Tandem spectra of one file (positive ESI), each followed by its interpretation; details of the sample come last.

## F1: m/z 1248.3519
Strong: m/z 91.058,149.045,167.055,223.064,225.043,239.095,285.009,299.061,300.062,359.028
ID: Likely siloxane background ion. RT 64.7 min.

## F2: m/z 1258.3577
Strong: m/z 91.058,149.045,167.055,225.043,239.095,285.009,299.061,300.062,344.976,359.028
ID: Likely siloxane background ion. RT 64.7 min.

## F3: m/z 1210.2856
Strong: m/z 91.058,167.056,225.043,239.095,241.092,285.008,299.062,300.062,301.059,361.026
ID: Not annotated. RT 64.8 min.

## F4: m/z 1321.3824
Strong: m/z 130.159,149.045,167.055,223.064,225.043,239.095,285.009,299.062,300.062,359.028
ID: Likely siloxane background ion. RT 64.8 min.

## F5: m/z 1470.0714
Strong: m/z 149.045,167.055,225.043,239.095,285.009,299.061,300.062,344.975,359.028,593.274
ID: Likely siloxane background ion. RT 64.8 min.

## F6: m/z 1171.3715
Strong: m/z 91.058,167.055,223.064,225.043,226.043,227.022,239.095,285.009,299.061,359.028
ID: Unassigned. RT 64.8 min.

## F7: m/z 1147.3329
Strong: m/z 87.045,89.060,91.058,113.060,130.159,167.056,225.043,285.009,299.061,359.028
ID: Likely siloxane background ion. RT 64.8 min.

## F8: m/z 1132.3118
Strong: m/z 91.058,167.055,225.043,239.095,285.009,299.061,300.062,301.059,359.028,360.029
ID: Unassigned. RT 64.8 min.

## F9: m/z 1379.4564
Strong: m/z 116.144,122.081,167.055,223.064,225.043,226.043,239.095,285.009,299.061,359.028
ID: Low-mass fragments fit 122.081 C4H12NO3+, 116.144 C7H18N+. RT 64.8 min.

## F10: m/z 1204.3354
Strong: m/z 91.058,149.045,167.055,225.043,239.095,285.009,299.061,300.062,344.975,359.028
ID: Likely siloxane background ion. RT 64.8 min.

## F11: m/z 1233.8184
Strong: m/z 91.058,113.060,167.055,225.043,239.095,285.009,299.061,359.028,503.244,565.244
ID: No annotation. RT 64.9 min.

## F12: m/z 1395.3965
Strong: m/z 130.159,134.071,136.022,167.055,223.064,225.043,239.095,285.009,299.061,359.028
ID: Likely siloxane background ion. RT 64.9 min.

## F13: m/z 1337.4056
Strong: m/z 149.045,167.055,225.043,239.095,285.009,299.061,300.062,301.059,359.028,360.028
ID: Likely siloxane background ion. RT 64.9 min.

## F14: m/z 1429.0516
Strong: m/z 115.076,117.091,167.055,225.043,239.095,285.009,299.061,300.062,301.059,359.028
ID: Likely siloxane background ion. RT 64.9 min.

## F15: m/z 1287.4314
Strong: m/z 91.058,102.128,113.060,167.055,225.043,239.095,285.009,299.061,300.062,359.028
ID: Low-mass fragments fit 102.128 C6H16N+. RT 64.9 min.

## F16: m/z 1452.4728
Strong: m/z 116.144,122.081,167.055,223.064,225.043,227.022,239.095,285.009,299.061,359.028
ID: Low-mass fragments fit 122.081 C4H12NO3+, 116.144 C7H18N+. RT 64.9 min.

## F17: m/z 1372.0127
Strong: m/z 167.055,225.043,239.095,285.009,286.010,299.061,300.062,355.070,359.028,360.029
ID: No confident match or formula. RT 64.9 min.

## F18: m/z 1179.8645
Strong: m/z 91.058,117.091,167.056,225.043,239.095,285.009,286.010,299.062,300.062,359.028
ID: Unknown. RT 65.0 min.

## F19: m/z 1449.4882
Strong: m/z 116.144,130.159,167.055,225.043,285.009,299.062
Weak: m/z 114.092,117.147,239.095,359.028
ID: Low-mass fragments fit 130.159 C8H20N+, 116.144 C7H18N+. RT 65.0 min.

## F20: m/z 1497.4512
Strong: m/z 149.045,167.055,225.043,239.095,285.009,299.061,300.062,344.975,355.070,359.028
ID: Likely siloxane background ion. RT 65.0 min.

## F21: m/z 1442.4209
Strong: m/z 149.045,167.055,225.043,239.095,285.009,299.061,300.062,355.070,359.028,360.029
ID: Likely siloxane background ion. RT 65.0 min.

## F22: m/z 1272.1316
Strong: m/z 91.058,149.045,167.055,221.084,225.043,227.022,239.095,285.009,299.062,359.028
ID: Tentative composition C78H152NaO10+. Another ion of the same compound would help confirm this. RT 65.0 min.

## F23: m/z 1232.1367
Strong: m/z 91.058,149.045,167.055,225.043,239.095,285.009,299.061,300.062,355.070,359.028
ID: Unknown. RT 65.1 min.

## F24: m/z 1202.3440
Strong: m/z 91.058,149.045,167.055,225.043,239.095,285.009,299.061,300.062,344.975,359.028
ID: Likely siloxane background ion. RT 65.1 min.

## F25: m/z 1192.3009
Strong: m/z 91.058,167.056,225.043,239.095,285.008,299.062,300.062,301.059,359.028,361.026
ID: No annotation. RT 65.1 min.

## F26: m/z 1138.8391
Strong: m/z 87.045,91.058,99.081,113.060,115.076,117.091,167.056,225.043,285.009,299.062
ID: Low-mass fragments fit 87.045 C4H7O2+. RT 65.1 min.

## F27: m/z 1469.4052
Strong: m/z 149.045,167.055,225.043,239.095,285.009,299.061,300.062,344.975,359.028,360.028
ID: Likely siloxane background ion. RT 65.1 min.

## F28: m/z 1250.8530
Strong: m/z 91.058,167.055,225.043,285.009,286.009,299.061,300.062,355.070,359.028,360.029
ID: Unknown. RT 65.1 min.

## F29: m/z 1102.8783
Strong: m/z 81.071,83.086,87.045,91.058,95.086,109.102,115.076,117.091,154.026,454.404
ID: Low-mass fragments fit 87.045 C4H7O2+, 83.086 C6H11+, 81.071 C6H9+. RT 65.1 min.

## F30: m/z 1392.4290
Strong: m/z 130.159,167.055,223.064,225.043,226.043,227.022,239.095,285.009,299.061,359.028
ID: Low-mass fragments fit 130.159 C8H20N+. RT 65.1 min.

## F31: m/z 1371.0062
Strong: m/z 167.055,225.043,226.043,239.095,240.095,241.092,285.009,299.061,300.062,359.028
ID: Likely siloxane background ion. RT 65.2 min.

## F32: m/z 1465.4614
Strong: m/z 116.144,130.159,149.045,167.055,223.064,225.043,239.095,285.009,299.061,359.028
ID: Low-mass fragments fit 130.159 C8H20N+, 116.144 C7H18N+. RT 65.2 min.

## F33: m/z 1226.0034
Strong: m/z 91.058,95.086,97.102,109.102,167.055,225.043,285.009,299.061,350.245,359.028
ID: Low-mass fragments fit 97.102 C7H13+. RT 65.2 min.

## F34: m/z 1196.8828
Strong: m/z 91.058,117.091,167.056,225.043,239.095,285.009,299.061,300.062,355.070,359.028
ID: Likely siloxane background ion. RT 65.2 min.

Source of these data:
Species: Theonella swinhoei
Acquired on: Q Exactive
Study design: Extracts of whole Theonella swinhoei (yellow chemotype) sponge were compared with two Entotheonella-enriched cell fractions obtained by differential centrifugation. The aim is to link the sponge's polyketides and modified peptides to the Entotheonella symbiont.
Run details: strain: yellow chemotype
Data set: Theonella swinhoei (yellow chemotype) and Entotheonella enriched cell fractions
